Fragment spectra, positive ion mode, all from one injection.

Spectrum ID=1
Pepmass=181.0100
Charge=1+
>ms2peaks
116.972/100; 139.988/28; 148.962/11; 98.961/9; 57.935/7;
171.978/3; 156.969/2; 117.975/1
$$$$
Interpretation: Likely inorganic or metal-containing ion. Confidence 0.80. It comes off at 11.9 min.

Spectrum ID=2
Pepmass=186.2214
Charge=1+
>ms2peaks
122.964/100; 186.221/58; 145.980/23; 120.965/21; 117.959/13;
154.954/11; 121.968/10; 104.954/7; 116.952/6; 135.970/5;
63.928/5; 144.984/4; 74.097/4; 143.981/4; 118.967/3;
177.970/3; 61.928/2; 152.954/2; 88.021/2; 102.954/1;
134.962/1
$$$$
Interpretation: Best ion formula, uncertain: C12H28N+. Some main peaks are unassigned, so the spectrum may be mixed. It comes off at 11.9 min.

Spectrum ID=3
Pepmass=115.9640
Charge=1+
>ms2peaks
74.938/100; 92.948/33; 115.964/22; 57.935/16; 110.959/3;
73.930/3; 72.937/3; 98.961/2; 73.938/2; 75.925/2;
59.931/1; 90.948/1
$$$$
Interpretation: Likely inorganic or metal-containing ion. Confidence 0.80. It comes off at 11.9 min.

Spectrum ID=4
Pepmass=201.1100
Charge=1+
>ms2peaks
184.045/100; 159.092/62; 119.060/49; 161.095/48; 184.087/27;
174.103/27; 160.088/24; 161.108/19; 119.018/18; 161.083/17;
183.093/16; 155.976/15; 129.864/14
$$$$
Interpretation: Low-mass fragments fit 119.060 C7H7N2+. It comes off at 11.8 min.

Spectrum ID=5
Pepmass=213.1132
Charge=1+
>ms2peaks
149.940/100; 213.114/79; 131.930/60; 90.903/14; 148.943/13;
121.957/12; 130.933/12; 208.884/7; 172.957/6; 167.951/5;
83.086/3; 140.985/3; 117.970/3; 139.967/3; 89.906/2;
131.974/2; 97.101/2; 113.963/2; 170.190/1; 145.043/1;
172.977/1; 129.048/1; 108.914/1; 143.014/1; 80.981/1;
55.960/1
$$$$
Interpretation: Likely inorganic or metal-containing ion. Confidence 0.80. It comes off at 11.8 min.

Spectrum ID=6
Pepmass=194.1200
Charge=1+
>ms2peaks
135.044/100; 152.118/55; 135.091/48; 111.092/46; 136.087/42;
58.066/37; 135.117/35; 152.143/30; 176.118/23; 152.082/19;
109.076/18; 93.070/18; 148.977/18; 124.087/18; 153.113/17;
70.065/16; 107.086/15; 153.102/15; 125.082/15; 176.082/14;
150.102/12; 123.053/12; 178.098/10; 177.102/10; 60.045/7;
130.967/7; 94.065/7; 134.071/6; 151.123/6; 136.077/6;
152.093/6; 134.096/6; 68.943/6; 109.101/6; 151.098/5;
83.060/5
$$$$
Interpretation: Low-mass fragments fit 60.045 C2H6NO+, 58.066 C3H8N+. It comes off at 11.8 min.

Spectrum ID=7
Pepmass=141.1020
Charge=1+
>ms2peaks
118.967/100; 141.102/68 (precursor); 99.092/53 (C5H11N2+ (C2H2O lost)); 74.097/24 (C4H12N+ (C3HNO lost)); 59.061/18 (C2H7N2+ (C5H6O lost));
58.066/15 (C3H8N+ (C4H5NO lost)); 82.065/15 (C5H8N+ (C2H5NO lost)); 59.931/14; 83.049/12 (C5H7O+ (C2H6N2 lost)); 116.972/12;
100.957/11; 100.076/11 (C5H10NO+ (C2H3N lost)); 98.071/8; 56.050/5 (C3H6N+ (C4H7NO lost)); 117.975/5;
100.112/5; 75.100/5; 122.071/5; 55.055/4 (C4H7+ (C3H6N2O lost)); 67.935/4;
98.096/4 (C6H12N+ (HNCO lost)); 113.107/4 (C6H13N2+ (CO lost)); 60.045/4 (C2H6NO+ (C5H7N lost)); 123.092/4; 73.076/4;
69.045/3; 83.060/3; 96.081/3; 99.055/3; 83.086/2;
123.066/2; 112.076/2; 57.045/2; 124.112/2; 70.065/1;
97.076/1
$$$$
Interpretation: Best ion formula, uncertain: C7H13N2O+. Another ion of the same compound would help confirm this. Confidence 0.76. It comes off at 11.8 min.

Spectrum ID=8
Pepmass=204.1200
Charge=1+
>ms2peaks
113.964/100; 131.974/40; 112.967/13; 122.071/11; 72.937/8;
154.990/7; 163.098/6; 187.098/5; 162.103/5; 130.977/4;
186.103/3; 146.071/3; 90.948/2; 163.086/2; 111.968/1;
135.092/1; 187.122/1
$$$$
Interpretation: Low-mass fragments fit 122.071 C6H8N3+. It comes off at 11.8 min.

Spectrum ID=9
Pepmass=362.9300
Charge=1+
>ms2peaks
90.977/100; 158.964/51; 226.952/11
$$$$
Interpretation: Probably not a sample metabolite as such: salt cluster ion, C2H9O10SNa6+. Confidence 0.97. It comes off at 11.8 min.

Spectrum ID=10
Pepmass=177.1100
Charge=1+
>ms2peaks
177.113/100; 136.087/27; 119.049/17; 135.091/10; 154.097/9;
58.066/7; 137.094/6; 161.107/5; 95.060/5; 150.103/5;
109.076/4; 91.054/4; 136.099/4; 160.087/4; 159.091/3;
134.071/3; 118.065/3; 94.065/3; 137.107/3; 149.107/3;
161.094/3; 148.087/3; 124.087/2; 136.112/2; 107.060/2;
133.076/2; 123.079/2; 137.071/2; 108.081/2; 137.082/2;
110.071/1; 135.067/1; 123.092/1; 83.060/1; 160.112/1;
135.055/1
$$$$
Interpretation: Low-mass fragments fit 124.087 C6H10N3+, 109.076 C6H9N2+, 108.081 C7H10N+, 95.060 C5H7N2+, 94.065 C6H8N+, 58.066 C3H8N+. It comes off at 11.8 min.

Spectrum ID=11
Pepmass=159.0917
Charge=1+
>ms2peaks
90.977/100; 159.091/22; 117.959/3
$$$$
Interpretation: Likely inorganic or metal-containing ion. A better scan would help confirm this. Confidence 0.78. It comes off at 11.8 min.

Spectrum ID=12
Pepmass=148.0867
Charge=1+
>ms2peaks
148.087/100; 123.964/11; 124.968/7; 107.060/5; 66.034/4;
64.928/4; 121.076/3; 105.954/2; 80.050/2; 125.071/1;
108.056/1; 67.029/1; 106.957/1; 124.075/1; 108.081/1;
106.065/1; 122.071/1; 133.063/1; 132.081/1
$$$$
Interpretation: Ion formula C8H10N3+; adduct and structure open. Possibly formed in the source. It comes off at 11.8 min.

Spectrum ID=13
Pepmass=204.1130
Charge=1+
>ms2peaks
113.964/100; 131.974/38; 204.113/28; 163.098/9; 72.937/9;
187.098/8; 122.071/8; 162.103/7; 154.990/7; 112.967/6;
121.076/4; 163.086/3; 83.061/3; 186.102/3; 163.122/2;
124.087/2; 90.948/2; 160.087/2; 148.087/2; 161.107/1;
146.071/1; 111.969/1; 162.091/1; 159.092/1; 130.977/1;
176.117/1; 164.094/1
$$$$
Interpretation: Best ion formula, uncertain: C11H14N3O+. This spectrum alone may not be enough to confirm it. Some main peaks are unassigned, so the spectrum may be mixed. It comes off at 11.8 min.

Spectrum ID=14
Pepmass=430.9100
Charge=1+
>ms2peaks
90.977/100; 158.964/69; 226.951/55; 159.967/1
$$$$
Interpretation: Likely inorganic or metal-containing ion. Confidence 0.80. It comes off at 11.8 min.

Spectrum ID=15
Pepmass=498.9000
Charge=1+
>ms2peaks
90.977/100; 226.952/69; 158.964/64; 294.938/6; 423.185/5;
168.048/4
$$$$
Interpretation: Probably not a sample metabolite as such: salt cluster ion, C7H3O10F6Na6+. Confidence 0.96. It comes off at 11.8 min.

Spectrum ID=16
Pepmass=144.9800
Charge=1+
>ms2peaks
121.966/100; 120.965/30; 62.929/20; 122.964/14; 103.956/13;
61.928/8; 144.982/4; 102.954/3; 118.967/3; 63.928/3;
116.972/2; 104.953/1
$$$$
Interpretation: Likely inorganic or metal-containing ion. Confidence 0.80. It comes off at 11.9 min.

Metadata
Organism or sample type: Rattus norvegicus
MS platform: Q Exactive
Material: cecum
Extract: 50% MeOH
Setting: site MI
Method: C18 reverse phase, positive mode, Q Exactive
Study: CMI - SEED - Cecum Metabolomics
